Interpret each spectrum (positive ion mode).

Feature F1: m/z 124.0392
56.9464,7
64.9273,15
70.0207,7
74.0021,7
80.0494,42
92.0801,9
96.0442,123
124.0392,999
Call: Main product ions: 96.0442 C5H6NO+, 80.0494 C5H6N+. [M+H]+ of C6H5NO2; a weak lead is nicotinic acid, O=C(O)c1cccnc1 or something close to it. Class: Pyridines and derivatives. Retention time: 182 s.
Possible structures for C6H5NO2 [M+H]+ (probability): nicotinic acid, O=C(O)c1cccnc1: 0.35 | Isonicotinic acid, O=C(O)c1ccncc1: 0.06 | 1,4-dihydrofuro[3,4-b]pyrrol-6-one, O=C1OCc2cc[nH]c21: 0.05 | other: 0.54

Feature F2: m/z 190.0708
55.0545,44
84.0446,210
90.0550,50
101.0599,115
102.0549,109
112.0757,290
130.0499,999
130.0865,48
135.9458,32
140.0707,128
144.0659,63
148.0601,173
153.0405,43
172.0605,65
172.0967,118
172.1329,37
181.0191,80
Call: Assigned ions: 148.0601 C5H10NO4+, 130.0499 C5H8NO3+, 112.0757 C6H10NO+, 102.0549 C4H8NO2+, 101.0599 C5H9O2+, 84.0446 C4H6NO+. [M+H]+ of C7H11NO5, probably N-acetyl-dl-glutamic acid, CC(=O)NC(CCC(=O)O)C(=O)O. Class: Carboxylic acids and derivatives. Retention time: 214 s.
Possible structures for C7H11NO5 [M+H]+ (probability): N-acetyl-dl-glutamic acid, CC(=O)NC(CCC(=O)O)C(=O)O: 0.84 | other: 0.16

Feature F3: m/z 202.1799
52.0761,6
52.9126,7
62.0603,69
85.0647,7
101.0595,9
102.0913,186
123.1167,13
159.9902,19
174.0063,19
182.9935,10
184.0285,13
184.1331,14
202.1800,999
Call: [M+H]+ of C11H23NO2, probably 4-Hydroxy-1-(2-hydroxyethyl)-2,2,6,6-tetramethylpiperidine, CC1(C)CC(O)CC(C)(C)N1CCO. Retention time: 218 s.
Possible structures for C11H23NO2 [M+H]+ (probability): 4-Hydroxy-1-(2-hydroxyethyl)-2,2,6,6-tetramethylpiperidine, CC1(C)CC(O)CC(C)(C)N1CCO: 0.76 | 1-(2-hydroxyethyl)-2,2,5,6-tetramethylpiperidin-4-ol, CC1C(O)CC(C)(C)N(CCO)C1C: 0.04 | 1-(2-hydroxyethyl)-2,2,5,5-tetramethylpiperidin-4-ol, CC1(C)CN(CCO)C(C)(C)CC1O: 0.04 | other: 0.16

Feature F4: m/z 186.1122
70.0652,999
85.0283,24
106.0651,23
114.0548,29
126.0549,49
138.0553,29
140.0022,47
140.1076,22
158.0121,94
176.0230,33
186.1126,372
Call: Main product ions: 126.0549 C6H8NO2+, 70.0652 C4H8N+. Likely formula C9H15NO3 ([M+H]+, ion C9H16NO3+). Retention time: 218 s.

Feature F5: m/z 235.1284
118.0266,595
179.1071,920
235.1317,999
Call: Ion formula C9H19N2O5+; adduct and structure open. Another ion of the same compound would help confirm this. Retention time: 218 s.

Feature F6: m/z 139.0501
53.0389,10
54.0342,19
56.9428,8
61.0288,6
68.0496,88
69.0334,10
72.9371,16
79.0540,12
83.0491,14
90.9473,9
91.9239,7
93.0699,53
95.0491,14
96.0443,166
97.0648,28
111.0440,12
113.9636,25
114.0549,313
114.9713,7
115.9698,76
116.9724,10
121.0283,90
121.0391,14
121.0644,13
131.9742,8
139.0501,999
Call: Tentative composition C6H7N2O2+. Retention time: 224 s.

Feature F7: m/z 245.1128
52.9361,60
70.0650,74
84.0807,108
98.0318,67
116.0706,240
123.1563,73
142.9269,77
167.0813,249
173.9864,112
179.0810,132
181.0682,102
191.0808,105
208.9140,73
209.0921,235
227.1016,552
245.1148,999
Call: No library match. Formula candidates: C10H17N2O5+ (score 0.85, explains 50%). The first would be C10H16N2O5 as [M+H]+. Under C10H17N2O5+: peaks explained: 227.1016 C10H15N2O4+, 209.0921 C10H13N2O3+, 179.0810 C9H11N2O2+, 167.0813 C8H11N2O2+, 116.0706 C5H10NO2+, 84.0807 C5H10N+. Losses from the precursor: H2O to 227.1016, 2 H2O to 209.0921, 3 H2O to 191.0808, C5H7NO3 to 116.0706. Retention time: 229 s.

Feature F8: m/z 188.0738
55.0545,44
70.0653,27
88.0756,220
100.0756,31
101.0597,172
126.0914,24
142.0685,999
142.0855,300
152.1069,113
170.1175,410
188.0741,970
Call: Main product ions: 142.0855 C7H12NO2+, 142.0685 C7H12NS+. Tentative composition C8H14NO2S+. Class: Carboxylic acids and derivatives. Retention time: 234 s.

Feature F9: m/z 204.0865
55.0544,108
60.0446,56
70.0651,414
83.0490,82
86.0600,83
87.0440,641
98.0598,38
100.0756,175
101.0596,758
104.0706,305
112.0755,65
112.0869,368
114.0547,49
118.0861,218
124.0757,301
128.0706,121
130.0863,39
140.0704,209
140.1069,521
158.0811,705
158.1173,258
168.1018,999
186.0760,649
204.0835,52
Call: Fragment formulas: 158.0811 C7H12NO3+, 101.0596 C5H9O2+. Likely formula C8H13NO5 ([M+H]+, ion C8H14NO5+). Class: Carboxylic acids and derivatives. Retention time: 240 s.

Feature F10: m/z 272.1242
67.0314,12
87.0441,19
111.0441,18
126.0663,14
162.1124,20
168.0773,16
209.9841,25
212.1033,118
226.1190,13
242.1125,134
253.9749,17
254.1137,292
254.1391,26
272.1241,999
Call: Fragment formulas: 254.1137 C11H16N3O4+, 242.1125 C10H16N3O4+. Likely formula C11H17N3O5 ([M+H]+, ion C11H18N3O5+). Retention time: 248 s.

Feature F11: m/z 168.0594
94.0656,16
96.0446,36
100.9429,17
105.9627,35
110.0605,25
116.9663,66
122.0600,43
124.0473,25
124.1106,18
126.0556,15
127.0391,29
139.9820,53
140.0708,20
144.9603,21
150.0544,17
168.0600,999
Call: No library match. No confident formula. By mass alone: 94.0656 C6H8N+. Retention time: 248 s.

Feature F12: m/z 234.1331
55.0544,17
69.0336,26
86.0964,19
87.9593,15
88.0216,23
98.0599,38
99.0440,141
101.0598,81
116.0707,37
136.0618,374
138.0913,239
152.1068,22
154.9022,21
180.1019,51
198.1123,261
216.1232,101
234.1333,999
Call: Likely formula C10H19NO5 ([M+H]+, ion C10H20NO5+). Retention time: 262 s.

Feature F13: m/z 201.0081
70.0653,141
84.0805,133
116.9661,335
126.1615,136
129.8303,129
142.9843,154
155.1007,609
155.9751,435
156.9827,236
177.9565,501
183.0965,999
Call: Reads as inorganic or metal-containing ion. This scan alone may not settle the call. Retention time: 263 s.

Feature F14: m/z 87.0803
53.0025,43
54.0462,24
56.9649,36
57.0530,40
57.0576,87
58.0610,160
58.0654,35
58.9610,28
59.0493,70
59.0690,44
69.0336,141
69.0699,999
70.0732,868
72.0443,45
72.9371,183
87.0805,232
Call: Main product ions: 69.0699 C5H9+, 59.0493 C3H7O+. Likely formula C5H10O ([M+H]+, ion C5H11O+). Retention time: 263 s.

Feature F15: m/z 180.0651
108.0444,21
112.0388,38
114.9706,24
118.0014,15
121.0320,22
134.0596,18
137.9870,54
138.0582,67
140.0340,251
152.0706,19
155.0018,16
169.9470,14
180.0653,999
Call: Tentative composition C9H10NO3+. Another ion of the same compound would help confirm this. Retention time: 287 s.

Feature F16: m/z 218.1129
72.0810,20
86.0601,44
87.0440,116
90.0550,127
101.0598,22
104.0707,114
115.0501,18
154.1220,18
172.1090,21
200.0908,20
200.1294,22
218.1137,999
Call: Likely formula C8H15N3O4 ([M+H]+, ion C8H16N3O4+). Retention time: 334 s.

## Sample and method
Organism or sample type: Homo sapiens
Preparation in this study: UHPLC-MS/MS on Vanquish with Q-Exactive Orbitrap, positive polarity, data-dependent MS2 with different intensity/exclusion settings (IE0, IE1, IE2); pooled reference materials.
Extract: lyophilized
Method: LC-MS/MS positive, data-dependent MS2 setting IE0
Material: stool
Treatment: vegan diet
Project: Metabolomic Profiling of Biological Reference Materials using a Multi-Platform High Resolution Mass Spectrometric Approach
